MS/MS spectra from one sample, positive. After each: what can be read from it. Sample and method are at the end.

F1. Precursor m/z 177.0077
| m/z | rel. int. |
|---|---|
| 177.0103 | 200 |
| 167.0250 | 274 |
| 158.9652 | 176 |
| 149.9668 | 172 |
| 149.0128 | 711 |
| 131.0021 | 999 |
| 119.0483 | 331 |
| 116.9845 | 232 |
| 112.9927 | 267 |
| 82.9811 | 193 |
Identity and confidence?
Mass differences fit CH2O2 + H2O to 112.9927. No confident formula. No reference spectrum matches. RT = 178 s

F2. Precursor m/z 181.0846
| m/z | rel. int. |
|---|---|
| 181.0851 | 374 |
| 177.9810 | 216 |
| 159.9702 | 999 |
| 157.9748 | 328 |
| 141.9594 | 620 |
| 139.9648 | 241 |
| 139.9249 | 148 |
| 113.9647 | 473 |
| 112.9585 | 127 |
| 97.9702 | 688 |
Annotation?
Reads as inorganic or metal-containing ion. RT = 173 s

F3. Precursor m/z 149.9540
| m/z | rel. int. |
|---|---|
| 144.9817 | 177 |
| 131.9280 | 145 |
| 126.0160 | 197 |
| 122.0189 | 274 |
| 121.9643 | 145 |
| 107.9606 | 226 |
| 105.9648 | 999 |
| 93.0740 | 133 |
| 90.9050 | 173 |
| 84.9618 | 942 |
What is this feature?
Reads as inorganic or metal-containing ion. RT = 168 s

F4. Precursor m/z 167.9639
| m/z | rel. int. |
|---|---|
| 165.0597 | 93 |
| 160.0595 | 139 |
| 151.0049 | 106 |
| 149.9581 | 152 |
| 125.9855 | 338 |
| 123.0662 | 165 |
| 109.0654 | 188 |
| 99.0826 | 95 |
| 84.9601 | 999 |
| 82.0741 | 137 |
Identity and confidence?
Reads as inorganic or metal-containing ion. This scan alone may not settle the call. RT = 184 s

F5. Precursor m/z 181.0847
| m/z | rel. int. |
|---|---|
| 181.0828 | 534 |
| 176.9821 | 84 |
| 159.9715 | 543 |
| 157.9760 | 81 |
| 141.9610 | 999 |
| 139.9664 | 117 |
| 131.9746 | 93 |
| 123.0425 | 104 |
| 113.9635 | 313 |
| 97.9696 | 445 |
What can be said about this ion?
Reads as inorganic or metal-containing ion. RT = 176 s

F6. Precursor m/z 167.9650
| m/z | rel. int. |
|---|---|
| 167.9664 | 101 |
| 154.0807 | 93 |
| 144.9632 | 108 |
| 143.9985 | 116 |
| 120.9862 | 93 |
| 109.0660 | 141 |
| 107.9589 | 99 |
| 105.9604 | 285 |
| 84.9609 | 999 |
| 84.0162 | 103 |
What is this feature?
Reads as inorganic or metal-containing ion. This scan alone may not settle the call. RT = 181 s

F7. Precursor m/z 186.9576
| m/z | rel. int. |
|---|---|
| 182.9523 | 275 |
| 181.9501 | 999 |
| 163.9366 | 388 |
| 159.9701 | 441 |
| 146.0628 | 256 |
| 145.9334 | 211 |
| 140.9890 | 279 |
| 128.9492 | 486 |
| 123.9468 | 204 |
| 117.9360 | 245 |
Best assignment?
Reads as inorganic or metal-containing ion. RT = 180 s

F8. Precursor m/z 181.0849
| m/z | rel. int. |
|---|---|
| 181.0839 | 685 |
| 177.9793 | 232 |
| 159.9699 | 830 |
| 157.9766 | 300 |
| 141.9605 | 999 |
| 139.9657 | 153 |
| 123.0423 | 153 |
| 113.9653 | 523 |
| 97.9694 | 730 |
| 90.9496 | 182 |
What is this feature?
Reads as inorganic or metal-containing ion. RT = 175 s

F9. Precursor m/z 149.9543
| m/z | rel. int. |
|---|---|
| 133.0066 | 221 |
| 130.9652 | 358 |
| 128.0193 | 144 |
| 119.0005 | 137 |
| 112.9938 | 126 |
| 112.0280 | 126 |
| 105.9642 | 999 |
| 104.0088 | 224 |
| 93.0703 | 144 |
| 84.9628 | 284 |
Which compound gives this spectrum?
Reads as inorganic or metal-containing ion. This scan alone may not settle the call. RT = 170 s

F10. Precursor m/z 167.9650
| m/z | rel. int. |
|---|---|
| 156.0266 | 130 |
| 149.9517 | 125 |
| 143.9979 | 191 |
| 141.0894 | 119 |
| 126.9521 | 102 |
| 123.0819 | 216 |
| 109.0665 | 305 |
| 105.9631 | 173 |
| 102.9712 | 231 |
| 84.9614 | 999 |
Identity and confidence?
Reads as inorganic or metal-containing ion. This scan alone may not settle the call. RT = 183 s

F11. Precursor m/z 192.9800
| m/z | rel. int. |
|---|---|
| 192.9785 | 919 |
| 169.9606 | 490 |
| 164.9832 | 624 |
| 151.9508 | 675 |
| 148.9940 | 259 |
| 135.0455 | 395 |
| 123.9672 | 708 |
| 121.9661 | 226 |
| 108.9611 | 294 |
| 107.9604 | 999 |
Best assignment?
Reads as inorganic or metal-containing ion. RT = 167 s

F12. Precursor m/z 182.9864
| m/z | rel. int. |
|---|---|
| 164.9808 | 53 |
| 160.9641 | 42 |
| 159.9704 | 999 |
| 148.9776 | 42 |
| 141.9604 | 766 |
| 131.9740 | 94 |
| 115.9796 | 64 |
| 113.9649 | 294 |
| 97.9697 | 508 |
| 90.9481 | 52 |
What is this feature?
Reads as inorganic or metal-containing ion. RT = 168 s

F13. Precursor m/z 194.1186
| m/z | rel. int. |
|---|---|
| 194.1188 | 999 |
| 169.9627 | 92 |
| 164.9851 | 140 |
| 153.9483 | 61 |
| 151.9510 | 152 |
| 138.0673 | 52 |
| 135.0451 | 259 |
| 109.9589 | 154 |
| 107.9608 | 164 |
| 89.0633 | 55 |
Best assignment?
Tentative composition C11H16NO2+. This scan alone may not settle the call. RT = 175 s

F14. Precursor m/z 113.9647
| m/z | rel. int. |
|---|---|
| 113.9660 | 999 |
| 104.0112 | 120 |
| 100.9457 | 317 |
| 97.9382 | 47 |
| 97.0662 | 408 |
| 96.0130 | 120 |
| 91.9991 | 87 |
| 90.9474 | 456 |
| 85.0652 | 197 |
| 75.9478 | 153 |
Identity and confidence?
Reads as iron adduct ion (FeC2H4NO+). This scan alone may not settle the call. RT = 184 s

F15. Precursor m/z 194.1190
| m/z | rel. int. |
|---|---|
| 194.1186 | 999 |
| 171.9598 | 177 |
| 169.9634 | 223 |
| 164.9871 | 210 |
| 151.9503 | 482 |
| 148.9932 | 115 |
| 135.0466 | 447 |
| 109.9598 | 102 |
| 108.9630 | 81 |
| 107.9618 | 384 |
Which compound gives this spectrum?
Reads as inorganic or metal-containing ion. RT = 178 s

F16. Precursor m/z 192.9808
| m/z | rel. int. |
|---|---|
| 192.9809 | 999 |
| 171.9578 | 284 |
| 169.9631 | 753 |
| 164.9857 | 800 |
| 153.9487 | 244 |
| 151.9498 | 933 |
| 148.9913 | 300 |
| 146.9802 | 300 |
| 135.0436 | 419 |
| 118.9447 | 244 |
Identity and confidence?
Reads as inorganic or metal-containing ion. RT = 167 s

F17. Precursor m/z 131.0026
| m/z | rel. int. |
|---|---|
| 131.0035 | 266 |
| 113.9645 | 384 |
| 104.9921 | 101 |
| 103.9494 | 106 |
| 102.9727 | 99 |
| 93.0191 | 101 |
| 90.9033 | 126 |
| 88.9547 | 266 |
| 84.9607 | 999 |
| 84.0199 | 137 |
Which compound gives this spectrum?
Reads as inorganic or metal-containing ion. This scan alone may not settle the call. RT = 170 s

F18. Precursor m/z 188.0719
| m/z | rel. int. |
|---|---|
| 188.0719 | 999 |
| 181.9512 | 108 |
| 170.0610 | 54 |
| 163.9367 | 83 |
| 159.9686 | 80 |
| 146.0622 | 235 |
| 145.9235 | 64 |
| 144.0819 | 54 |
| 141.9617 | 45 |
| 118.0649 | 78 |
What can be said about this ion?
Tentative composition C11H10NO2+. This scan alone may not settle the call. RT = 176 s

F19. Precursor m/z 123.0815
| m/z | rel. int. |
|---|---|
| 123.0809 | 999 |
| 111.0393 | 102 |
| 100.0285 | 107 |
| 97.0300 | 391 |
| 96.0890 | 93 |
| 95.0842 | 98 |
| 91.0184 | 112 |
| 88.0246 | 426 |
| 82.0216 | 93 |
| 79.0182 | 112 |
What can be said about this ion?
No confident formula. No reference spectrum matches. RT = 182 s

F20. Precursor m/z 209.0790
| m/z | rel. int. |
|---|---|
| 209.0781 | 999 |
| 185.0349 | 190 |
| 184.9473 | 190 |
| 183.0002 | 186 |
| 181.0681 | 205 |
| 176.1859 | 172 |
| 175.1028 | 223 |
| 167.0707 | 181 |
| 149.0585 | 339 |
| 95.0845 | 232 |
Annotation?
Mass differences fit C2H2O to 167.0707, C2H4O2 to 149.0585. No confident formula. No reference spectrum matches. RT = 183 s

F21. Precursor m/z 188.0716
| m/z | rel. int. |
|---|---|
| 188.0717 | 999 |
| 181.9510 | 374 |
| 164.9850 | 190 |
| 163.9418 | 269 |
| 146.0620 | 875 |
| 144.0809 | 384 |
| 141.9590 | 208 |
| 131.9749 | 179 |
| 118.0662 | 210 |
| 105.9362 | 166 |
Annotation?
Tentative composition C11H10NO2+. RT = 175 s

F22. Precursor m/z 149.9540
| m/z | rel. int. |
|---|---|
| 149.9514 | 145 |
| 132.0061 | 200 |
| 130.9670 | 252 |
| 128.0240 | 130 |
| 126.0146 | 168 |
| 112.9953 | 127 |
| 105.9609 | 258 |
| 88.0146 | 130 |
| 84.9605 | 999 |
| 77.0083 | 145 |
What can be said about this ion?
Reads as inorganic or metal-containing ion. This scan alone may not settle the call. RT = 168 s

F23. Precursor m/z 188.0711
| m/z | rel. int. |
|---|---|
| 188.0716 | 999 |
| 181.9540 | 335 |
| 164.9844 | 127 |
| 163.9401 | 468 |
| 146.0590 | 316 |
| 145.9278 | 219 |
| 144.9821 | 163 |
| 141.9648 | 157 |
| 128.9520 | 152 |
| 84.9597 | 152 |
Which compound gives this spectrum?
Tentative composition C11H10NO2+. This scan alone may not settle the call. Much of the strong signal is not assigned to this ion. RT = 173 s

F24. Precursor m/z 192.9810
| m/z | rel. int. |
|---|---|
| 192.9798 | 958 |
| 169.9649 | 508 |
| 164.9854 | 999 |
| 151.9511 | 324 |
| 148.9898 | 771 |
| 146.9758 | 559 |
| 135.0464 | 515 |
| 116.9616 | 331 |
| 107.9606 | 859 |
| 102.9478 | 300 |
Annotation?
Reads as inorganic or metal-containing ion. RT = 170 s

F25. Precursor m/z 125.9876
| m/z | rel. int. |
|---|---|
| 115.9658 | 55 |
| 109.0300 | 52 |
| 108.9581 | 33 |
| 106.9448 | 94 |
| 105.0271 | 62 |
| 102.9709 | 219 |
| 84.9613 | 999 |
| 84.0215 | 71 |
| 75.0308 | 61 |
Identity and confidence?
Reads as inorganic or metal-containing ion. RT = 171 s

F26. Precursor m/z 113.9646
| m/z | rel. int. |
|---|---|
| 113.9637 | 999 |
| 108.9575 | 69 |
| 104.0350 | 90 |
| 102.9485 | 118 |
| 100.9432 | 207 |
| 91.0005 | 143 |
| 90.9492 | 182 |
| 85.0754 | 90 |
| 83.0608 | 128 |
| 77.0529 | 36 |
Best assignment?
Reads as iron adduct ion (FeC2H4NO+). This scan alone may not settle the call. RT = 167 s

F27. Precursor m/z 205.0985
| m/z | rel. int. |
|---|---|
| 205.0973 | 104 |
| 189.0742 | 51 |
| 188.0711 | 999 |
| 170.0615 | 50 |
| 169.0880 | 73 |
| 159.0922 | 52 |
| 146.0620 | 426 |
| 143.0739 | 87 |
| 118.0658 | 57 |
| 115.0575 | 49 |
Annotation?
Composition C11H13N2O2+; not identified further. This scan alone may not settle the call. RT = 176 s

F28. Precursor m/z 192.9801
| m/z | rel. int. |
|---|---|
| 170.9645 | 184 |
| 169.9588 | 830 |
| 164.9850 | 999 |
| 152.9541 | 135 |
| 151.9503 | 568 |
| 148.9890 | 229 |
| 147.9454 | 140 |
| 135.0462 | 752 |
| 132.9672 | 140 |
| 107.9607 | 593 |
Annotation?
Reads as inorganic or metal-containing ion. RT = 172 s

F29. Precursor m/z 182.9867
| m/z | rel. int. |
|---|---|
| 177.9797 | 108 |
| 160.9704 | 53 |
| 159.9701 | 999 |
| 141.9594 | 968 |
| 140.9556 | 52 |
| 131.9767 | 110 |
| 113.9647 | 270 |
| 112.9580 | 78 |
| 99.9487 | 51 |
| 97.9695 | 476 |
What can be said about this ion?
Reads as inorganic or metal-containing ion. RT = 171 s

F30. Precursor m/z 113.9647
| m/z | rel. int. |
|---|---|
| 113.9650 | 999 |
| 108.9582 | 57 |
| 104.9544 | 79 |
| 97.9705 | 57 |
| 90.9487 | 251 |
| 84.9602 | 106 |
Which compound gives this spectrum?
Reads as inorganic or metal-containing ion. RT = 169 s

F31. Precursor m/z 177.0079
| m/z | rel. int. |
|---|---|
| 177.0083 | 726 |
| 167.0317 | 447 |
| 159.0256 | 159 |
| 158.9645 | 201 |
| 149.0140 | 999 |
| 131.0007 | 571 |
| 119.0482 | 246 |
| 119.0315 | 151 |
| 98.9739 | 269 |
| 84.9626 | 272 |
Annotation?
Tentative composition C8H7ClNaO+. Much of the strong signal is not assigned to this ion. RT = 177 s

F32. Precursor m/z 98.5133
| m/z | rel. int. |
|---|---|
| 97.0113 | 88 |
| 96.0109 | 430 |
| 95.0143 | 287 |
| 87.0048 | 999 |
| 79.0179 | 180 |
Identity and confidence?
No confident formula. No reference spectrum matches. RT = 172 s

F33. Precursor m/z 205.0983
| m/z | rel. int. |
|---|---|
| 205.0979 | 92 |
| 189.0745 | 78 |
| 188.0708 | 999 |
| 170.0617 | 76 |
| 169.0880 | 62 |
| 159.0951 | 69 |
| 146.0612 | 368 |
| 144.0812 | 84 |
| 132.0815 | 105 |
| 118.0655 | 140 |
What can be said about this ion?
Composition C11H13N2O2+; not identified further. This scan alone may not settle the call. RT = 175 s

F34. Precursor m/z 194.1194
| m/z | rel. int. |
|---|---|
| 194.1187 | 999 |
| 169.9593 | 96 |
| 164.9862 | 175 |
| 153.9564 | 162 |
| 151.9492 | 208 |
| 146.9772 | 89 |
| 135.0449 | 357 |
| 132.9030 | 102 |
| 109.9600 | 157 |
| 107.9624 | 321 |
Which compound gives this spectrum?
Reads as inorganic or metal-containing ion. This scan alone may not settle the call. RT = 177 s

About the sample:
Sample origin: Mus musculus
Acquired on: maXis 4G
Study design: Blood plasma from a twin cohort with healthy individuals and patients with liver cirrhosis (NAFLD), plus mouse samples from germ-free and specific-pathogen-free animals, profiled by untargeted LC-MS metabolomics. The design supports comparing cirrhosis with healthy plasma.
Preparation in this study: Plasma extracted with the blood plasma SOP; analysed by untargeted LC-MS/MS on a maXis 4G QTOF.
Group: germ-free mouse
Project: Nobel twin study blood plasma
